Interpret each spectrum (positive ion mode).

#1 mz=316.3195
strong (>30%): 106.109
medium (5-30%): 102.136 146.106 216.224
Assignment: Tentative composition C19H42NO2+. A better scan would help confirm this. Some main peaks are unassigned, so the spectrum may be mixed. Retention 679 s.

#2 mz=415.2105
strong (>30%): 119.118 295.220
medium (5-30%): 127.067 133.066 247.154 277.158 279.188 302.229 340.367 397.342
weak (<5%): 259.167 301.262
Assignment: Tentative composition C22H32NaO6+. A better scan would help confirm this. Some main peaks are unassigned, so the spectrum may be mixed. Retention 685 s.

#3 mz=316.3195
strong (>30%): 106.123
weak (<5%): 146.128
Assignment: Tentative composition C19H42NO2+. A better scan would help confirm this. Some main peaks are unassigned, so the spectrum may be mixed. Retention 677 s.

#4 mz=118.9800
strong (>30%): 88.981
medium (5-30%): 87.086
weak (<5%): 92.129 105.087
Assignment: Reads as inorganic or metal-containing ion. A better scan would help confirm this. Retention 682 s.

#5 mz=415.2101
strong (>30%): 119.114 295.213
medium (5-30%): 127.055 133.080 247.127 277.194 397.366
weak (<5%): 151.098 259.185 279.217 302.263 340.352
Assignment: Tentative composition C22H32NaO6+. A better scan would help confirm this. Some main peaks are unassigned, so the spectrum may be mixed. Retention 683 s.

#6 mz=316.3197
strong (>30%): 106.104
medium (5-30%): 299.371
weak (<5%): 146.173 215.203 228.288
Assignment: Tentative composition C19H42NO2+. A better scan would help confirm this. Some main peaks are unassigned, so the spectrum may be mixed. Retention 678 s.

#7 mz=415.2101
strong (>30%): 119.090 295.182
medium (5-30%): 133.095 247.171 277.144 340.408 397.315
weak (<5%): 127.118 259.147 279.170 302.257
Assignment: Tentative composition C24H31O6+. A better scan would help confirm this. Retention 684 s.

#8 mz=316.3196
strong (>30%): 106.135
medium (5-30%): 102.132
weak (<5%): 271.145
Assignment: Tentative composition C19H42NO2+. A better scan would help confirm this. Some main peaks are unassigned, so the spectrum may be mixed. Retention 680 s.

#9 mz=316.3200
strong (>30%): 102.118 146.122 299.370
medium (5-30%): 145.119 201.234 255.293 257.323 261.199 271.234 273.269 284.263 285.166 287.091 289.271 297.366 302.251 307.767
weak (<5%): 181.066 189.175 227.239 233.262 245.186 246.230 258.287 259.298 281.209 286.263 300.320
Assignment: Tentative composition C19H42NO2+. A better scan would help confirm this. Some main peaks are unassigned, so the spectrum may be mixed. Retention 685 s.

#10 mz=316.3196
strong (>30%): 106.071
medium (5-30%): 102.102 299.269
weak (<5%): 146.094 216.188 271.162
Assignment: Tentative composition C19H42NO2+. A better scan would help confirm this. Some main peaks are unassigned, so the spectrum may be mixed. Retention 678 s.

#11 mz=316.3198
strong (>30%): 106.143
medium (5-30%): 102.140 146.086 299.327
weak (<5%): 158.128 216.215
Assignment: Tentative composition C19H42NO2+. A better scan would help confirm this. Some main peaks are unassigned, so the spectrum may be mixed. Retention 681 s.

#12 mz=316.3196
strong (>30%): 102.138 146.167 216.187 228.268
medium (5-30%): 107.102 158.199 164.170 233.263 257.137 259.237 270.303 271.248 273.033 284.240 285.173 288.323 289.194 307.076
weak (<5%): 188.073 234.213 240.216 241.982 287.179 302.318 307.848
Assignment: Tentative composition C19H42NO2+. A better scan would help confirm this. Some main peaks are unassigned, so the spectrum may be mixed. Retention 683 s.

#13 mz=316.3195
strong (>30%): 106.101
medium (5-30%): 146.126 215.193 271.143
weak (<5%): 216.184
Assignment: Tentative composition C19H42NO2+. A better scan would help confirm this. Some main peaks are unassigned, so the spectrum may be mixed. Retention 684 s.

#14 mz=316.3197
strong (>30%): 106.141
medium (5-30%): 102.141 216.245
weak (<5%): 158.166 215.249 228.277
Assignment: Tentative composition C19H42NO2+. A better scan would help confirm this. Some main peaks are unassigned, so the spectrum may be mixed. Retention 682 s.

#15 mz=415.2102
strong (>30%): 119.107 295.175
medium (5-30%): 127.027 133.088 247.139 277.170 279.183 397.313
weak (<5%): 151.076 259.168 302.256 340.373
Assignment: Tentative composition C22H32NaO6+. A better scan would help confirm this. Retention 682 s.

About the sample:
Source: Homo sapiens
Acquired on: LTQ Orbitrap Velos (Thermo Scientific)
Sample metadata: material: maternal plasma
Project: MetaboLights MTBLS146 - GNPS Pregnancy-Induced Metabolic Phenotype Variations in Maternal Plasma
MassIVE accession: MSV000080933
